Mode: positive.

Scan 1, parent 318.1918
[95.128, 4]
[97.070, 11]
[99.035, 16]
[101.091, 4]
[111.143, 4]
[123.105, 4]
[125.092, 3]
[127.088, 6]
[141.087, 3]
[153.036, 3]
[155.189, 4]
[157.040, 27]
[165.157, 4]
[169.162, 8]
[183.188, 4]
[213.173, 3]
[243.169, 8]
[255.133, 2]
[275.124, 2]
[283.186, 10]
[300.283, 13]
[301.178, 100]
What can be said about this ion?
Ion formula C15H28NO6+; adduct and structure open. A better scan would help confirm this. Some main peaks are unassigned, so the spectrum may be mixed. RT 0.3 min.

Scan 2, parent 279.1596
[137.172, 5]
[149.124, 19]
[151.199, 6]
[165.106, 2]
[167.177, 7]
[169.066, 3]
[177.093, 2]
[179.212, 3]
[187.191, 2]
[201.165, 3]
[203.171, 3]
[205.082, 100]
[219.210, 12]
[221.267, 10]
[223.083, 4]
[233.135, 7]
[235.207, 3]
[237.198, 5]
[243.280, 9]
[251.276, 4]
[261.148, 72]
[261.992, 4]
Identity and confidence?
Ion C16H23O4+, likely [M+H]+ of C16H22O4; structure open. Some main peaks are unassigned, so the spectrum may be mixed. RT 0.6 min.

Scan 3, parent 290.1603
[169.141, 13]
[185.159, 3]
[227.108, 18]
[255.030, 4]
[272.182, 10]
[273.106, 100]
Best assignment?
Ion formula C13H24NO6+; adduct and structure open. A better scan would help confirm this. Some main peaks are unassigned, so the spectrum may be mixed. RT 0.8 min.

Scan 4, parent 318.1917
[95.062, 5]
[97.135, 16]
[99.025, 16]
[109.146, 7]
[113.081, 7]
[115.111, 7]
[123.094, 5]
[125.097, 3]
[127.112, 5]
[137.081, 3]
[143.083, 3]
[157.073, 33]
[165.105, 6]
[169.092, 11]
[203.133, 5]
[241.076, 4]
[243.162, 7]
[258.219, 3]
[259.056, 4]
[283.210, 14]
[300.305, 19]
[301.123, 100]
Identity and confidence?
Ion formula C15H28NO6+; adduct and structure open. A better scan would help confirm this. Some main peaks are unassigned, so the spectrum may be mixed. RT 1.1 min.

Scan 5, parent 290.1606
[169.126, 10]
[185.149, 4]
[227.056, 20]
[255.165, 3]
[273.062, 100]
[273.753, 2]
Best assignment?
Ion formula C13H24NO6+; adduct and structure open. A better scan would help confirm this. Some main peaks are unassigned, so the spectrum may be mixed. RT 1.2 min.

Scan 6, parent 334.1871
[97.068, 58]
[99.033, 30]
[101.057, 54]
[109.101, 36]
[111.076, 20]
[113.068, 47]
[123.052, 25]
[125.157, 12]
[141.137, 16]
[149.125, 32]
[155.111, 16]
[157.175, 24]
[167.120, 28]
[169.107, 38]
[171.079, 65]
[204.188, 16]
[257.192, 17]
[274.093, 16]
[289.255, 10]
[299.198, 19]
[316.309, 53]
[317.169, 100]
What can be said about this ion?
Tentative composition C15H28NO7+. A better scan would help confirm this. Some main peaks are unassigned, so the spectrum may be mixed. RT 1.3 min.

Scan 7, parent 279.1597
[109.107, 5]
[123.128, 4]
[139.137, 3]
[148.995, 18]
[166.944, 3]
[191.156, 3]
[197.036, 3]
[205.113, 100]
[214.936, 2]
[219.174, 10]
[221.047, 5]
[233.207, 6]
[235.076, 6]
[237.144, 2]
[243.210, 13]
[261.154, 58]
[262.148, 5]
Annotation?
Ion formula C16H23O4+; adduct and structure open. A better scan would help confirm this. Some main peaks are unassigned, so the spectrum may be mixed. RT 1.4 min.

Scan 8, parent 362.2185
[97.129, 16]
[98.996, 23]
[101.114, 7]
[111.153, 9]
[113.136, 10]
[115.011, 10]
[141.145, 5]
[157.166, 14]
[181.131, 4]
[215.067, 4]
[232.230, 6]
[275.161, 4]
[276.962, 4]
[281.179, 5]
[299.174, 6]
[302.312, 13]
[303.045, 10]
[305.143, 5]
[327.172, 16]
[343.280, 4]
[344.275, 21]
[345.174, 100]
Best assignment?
Tentative composition C17H32NO7+. A better scan would help confirm this. Some main peaks are unassigned, so the spectrum may be mixed. RT 1.4 min.

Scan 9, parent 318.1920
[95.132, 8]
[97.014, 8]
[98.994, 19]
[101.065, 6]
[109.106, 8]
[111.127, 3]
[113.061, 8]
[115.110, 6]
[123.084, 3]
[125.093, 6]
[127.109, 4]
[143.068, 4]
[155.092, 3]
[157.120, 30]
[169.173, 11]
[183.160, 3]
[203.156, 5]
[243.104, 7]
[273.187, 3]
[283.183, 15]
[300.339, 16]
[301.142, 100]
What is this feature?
Ion formula C15H28NO6+; adduct and structure open. A better scan would help confirm this. Some main peaks are unassigned, so the spectrum may be mixed. RT 1.5 min.

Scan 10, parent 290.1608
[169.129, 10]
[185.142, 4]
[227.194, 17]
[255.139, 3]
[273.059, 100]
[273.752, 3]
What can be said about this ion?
Ion formula C13H24NO6+; adduct and structure open. A better scan would help confirm this. Some main peaks are unassigned, so the spectrum may be mixed. RT 1.7 min.

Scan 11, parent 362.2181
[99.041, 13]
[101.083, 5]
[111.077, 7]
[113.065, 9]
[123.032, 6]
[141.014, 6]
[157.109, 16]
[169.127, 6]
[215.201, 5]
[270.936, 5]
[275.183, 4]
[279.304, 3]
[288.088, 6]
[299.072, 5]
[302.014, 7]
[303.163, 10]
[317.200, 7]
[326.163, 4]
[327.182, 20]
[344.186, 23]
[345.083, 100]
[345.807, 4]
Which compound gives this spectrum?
Ion formula C17H32NO7+; adduct and structure open. A better scan would help confirm this. Some main peaks are unassigned, so the spectrum may be mixed. RT 1.9 min.

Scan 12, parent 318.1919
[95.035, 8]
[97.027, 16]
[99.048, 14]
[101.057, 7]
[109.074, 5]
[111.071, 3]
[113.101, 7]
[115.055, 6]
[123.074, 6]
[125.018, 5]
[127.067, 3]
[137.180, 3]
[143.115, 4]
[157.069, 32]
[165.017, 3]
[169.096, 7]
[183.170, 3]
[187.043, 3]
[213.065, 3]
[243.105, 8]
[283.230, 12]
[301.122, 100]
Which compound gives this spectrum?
Ion formula C15H28NO6+; adduct and structure open. A better scan would help confirm this. Some main peaks are unassigned, so the spectrum may be mixed. RT 2.0 min.

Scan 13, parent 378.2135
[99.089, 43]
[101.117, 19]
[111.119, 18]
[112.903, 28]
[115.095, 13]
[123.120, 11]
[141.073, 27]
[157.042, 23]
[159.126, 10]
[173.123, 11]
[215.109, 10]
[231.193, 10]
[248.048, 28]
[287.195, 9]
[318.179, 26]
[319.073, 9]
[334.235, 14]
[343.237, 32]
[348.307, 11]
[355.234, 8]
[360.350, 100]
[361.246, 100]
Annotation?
Tentative composition C17H32NO8+. A better scan would help confirm this. Some main peaks are unassigned, so the spectrum may be mixed. RT 2.0 min.

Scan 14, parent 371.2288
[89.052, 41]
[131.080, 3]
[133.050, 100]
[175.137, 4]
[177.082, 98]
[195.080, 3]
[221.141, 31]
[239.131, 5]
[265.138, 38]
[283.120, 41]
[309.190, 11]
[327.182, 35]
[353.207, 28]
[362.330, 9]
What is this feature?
Tentative composition C16H35O9+. A better scan would help confirm this. Some main peaks are unassigned, so the spectrum may be mixed. RT 2.3 min.

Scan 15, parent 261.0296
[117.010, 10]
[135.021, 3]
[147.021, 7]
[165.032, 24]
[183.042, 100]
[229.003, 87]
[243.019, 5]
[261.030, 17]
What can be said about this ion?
Reads as metal adduct ion. RT 2.3 min.

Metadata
MS platform: LTQ Velos ETD
Run type: pooled QC
Method: lipidomics LC-MS/MS positive mode
Project: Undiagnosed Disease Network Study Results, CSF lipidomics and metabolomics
